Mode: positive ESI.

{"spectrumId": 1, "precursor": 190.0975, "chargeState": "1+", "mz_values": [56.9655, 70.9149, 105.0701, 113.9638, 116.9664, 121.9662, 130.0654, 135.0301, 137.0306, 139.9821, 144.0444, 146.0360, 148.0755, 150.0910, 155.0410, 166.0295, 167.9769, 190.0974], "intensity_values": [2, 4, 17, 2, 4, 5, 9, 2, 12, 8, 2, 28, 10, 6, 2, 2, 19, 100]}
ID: By mass alone: 130.0654 C9H8N+, 105.0701 C8H9+. Possible markers: 130.0654 (indole methylene). Retention time: 7.4 min.

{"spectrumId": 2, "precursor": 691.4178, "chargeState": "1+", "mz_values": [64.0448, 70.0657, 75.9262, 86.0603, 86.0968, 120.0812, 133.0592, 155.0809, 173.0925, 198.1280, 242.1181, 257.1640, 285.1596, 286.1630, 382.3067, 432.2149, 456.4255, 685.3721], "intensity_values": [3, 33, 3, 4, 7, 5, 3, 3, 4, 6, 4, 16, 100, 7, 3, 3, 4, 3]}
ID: By mass alone: 86.0968 C5H12N+, 70.0657 C4H8N+. Possible markers: 70.0657 (proline immonium). Retention time: 7.4 min.

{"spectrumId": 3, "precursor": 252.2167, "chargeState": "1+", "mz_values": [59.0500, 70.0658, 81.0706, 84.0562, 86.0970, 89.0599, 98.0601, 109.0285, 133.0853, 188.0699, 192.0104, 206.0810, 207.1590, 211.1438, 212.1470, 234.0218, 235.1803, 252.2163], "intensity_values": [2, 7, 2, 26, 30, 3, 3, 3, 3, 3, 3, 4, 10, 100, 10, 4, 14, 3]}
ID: Precursor loses C2H7N to 207.1590. Retention time: 7.4 min.

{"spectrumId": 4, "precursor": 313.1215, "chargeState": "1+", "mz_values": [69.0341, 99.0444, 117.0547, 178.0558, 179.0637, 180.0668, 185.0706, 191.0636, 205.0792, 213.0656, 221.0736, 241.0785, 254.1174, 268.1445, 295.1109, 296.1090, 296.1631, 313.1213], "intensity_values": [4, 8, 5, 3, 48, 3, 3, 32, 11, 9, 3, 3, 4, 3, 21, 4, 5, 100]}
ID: Precursor loses H2O to 295.1109. Tentative formulas, best first: C14H21N2O4S+, score 0.68. Top candidate: [M+H]+ of C14H20N2O4S. Assuming C14H21N2O4S+: fragments: 295.1109 C14H19N2O3S+, 241.0785 C14H13N2S+, 221.0736 C11H13N2OS+, 213.0656 C12H9N2O2+, 205.0792 C11H13N2S+, 191.0636 C10H11N2S+, 185.0706 C11H9N2O+, 179.0637 C9H11N2S+, 117.0547 C5H9O3+, 99.0444 C5H7O2+, 69.0341 C4H5O+. Retention time: 7.5 min.

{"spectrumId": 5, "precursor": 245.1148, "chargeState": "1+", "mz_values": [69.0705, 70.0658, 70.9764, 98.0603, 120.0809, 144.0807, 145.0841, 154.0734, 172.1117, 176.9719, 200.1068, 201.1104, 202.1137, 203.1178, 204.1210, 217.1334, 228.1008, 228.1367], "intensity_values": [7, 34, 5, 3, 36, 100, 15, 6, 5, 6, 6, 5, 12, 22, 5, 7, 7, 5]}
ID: By mass alone: 120.0809 C8H10N+, 70.0658 C4H8N+, 69.0705 C5H9+. Possible markers: 120.0809 (phenylalanine immonium), 70.0658 (proline immonium). Retention time: 7.5 min.

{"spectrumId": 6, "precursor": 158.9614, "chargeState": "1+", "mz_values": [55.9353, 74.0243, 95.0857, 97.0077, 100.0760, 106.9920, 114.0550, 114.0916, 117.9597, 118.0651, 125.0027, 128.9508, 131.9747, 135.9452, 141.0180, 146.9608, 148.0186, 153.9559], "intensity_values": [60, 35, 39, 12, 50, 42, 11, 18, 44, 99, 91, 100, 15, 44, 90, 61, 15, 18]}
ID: Precursor loses CH2O to 128.9508. Retention time: 7.5 min.

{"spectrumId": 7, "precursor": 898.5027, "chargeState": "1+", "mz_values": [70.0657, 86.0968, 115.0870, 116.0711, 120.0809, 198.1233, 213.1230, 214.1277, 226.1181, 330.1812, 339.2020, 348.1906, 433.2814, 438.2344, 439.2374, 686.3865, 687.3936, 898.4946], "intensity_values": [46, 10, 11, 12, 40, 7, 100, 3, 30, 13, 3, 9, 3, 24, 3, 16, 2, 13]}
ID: By mass alone: 120.0809 C8H10N+, 116.0711 C5H10NO2+, 115.0870 C5H11N2O+, 86.0968 C5H12N+, 70.0657 C4H8N+. Possible markers: 120.0809 (phenylalanine immonium), 70.0657 (proline immonium). Retention time: 7.5 min.

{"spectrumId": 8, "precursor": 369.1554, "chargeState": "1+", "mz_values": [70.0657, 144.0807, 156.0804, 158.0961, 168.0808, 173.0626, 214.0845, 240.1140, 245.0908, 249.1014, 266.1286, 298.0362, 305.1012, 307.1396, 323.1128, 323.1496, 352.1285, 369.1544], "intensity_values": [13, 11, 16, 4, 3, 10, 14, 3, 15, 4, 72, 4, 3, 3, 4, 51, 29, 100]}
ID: Likely formula C19H20N4O4 ([M+H]+, ion C19H21N4O4+). Retention time: 7.5 min.
Peak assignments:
- 369.1544 = precursor
- 352.1285 = C19H18N3O4+ (loss of NH3)
- 323.1496 = C18H19N4O2+ (loss of CH2O2)
- 323.1128 = C17H15N4O3+ (loss of C2H6O)
- 266.1286 = C16H16N3O+
- 249.1014 = C16H13N2O+
- 245.0908 = C13H13N2O3+
- 240.1140 = C14H14N3O+
- 214.0845 = C11H10N4O+•
- 168.0808 = C12H10N+
- 158.0961 = C11H12N+
- 156.0804 = C11H10N+
- 144.0807 = C10H10N+
- 70.0657 = C4H8N+

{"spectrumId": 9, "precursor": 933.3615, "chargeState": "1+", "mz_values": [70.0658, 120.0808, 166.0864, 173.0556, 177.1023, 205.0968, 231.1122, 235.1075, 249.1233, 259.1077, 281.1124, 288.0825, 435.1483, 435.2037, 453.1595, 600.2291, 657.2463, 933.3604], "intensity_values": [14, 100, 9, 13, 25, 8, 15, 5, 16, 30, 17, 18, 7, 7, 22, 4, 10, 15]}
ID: By mass alone: 173.0556 C6H9N2O4+, 120.0808 C8H10N+, 70.0658 C4H8N+. Possible markers: 120.0808 (phenylalanine immonium). Retention time: 7.5 min.

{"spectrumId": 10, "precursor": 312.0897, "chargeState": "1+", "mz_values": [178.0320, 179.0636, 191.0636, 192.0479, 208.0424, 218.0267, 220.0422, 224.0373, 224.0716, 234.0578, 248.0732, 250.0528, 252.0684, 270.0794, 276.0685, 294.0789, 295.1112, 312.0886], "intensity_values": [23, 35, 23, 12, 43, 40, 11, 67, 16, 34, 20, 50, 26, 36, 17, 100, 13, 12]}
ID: Likely formula C14H17NO5S ([M+H]+, ion C14H18NO5S+). Retention time: 7.5 min.
Peak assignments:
- 312.0886 = precursor
- 294.0789 = C14H16NO4S+ (loss of H2O)
- 276.0685 = C14H14NO3S+ (loss of 2 H2O)
- 270.0794 = C12H16NO4S+ (loss of C2H2O)
- 252.0684 = C12H14NO3S+ (loss of C2H4O2)
- 250.0528 = C12H12NO3S+ (loss of C2H6O2)
- 248.0732 = C13H14NO2S+ (loss of CH2O2 + H2O)
- 234.0578 = C12H12NO2S+ (loss of C2H6O3)
- 224.0373 = C10H10NO3S+ (loss of C4H8O2)
- 220.0422 = C11H10NO2S+ (loss of C3H8O3)
- 218.0267 = C11H8NO2S+ (loss of C3H10O3)
- 208.0424 = C10H10NO2S+
- 192.0479 = C10H10NOS+
- 178.0320 = C9H8NOS+

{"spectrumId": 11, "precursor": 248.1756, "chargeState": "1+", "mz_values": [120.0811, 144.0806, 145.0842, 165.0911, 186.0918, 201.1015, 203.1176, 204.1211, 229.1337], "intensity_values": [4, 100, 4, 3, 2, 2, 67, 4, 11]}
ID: Tentatively tryptamine-C4:0, CCCC(=O)NCCc1c[nH]c2ccccc12 or a related isomer (C14H18N2O, [M+NH4]+). Likely class: Indoles and derivatives. Retention time: 7.5 min.
Peak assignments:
- 203.1176 = C12H15N2O+ (loss of C2H7N)
- 144.0806 = C10H10N+
Possible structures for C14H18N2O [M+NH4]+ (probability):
- tryptamine-C4:0, CCCC(=O)NCCc1c[nH]c2ccccc12: 0.19
- not listed: 0.81

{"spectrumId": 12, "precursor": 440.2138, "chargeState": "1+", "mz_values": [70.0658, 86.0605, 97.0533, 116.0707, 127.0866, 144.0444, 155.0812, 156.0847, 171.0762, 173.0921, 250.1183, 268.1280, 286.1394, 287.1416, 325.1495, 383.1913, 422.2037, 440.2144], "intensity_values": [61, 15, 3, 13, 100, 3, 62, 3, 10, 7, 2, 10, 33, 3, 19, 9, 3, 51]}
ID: Tentatively NCC(=O)N1CCCC1C(=O)N1CC(O)CC1C(=O)NCC(=O)N1CCCC1C(=O)O or a related isomer (C19H29N5O7, [M+H]+). Retention time: 7.5 min.
Peak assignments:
- 440.2144 = precursor
- 383.1913 = C17H27N4O6+ (loss of C2H3NO)
- 325.1495 = C14H21N4O5+
- 286.1394 = C12H20N3O5+
- 268.1280 = C12H18N3O4+
- 173.0921 = C7H13N2O3+
- 171.0762 = C7H11N2O3+
- 155.0812 = C7H11N2O2+
- 127.0866 = C6H11N2O+
- 116.0707 = C5H10NO2+
- 86.0605 = C4H8NO+
- 70.0658 = C4H8N+
Possible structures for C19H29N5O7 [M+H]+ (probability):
- NCC(=O)N1CCCC1C(=O)N1CC(O)CC1C(=O)NCC(=O)N1CCCC1C(=O)O: 0.41
- not listed: 0.59

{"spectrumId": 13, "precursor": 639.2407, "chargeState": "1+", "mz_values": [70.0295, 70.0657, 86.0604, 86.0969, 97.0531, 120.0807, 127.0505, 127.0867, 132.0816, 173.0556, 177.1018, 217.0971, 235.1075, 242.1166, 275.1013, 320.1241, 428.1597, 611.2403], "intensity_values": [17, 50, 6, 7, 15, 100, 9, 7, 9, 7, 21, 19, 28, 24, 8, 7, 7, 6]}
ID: By mass alone: 173.0556 C6H9N2O4+, 132.0816 C9H10N+, 127.0867 C6H11N2O+, 120.0807 C8H10N+, 86.0969 C5H12N+, 86.0604 C4H8NO+, 70.0657 C4H8N+, 70.0295 C3H4NO+. Possible markers: 120.0807 (phenylalanine immonium), 70.0657 (proline immonium). Tentative formulas, best first: C29H39N2O14+, score 0.17. Retention time: 7.5 min.

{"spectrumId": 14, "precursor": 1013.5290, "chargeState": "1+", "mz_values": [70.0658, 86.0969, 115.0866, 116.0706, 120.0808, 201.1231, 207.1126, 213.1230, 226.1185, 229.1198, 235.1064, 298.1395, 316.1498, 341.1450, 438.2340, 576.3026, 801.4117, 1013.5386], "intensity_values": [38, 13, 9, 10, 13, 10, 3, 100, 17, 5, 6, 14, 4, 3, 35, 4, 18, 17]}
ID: By mass alone: 120.0808 C8H10N+, 116.0706 C5H10NO2+, 115.0866 C5H11N2O+, 86.0969 C5H12N+, 70.0658 C4H8N+. Possible markers: 70.0658 (proline immonium). Retention time: 7.5 min.

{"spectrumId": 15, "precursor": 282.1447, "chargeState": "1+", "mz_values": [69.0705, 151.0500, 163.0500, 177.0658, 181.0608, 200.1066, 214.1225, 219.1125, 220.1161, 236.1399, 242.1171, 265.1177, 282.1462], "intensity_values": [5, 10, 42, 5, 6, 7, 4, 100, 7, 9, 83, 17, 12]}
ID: Likely formula C13H19N3O4 ([M+H]+, ion C13H20N3O4+). Likely class: Carboxylic acids and derivatives. Retention time: 7.5 min.
Peak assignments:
- 282.1462 = precursor
- 265.1177 = C13H17N2O4+ (loss of NH3)
- 236.1399 = C12H18N3O2+ (loss of CH2O2)
- 219.1125 = C12H15N2O2+ (loss of CH5NO2)
- 181.0608 = C8H9N2O3+
- 177.0658 = C9H9N2O2+
- 163.0500 = C8H7N2O2+
- 151.0500 = C7H7N2O2+
- 69.0705 = C5H9+

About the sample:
Organisms in the study include: Maribacter ulvicola strain DSM 15366, Algoriphagus sp. PR1, Zobellia uliginosa, Labrenzia sp. 011
Study design: Marine bacteria were cultured in marine broth and extracted by solid-phase extraction with stepwise methanol elution (20, 50, 100%). The data are for metabolite profiling of the extracts, with no defined comparison.
Medium: marine broth
Extract: SPE with methanol steps (20, 50, 100%)
Dataset: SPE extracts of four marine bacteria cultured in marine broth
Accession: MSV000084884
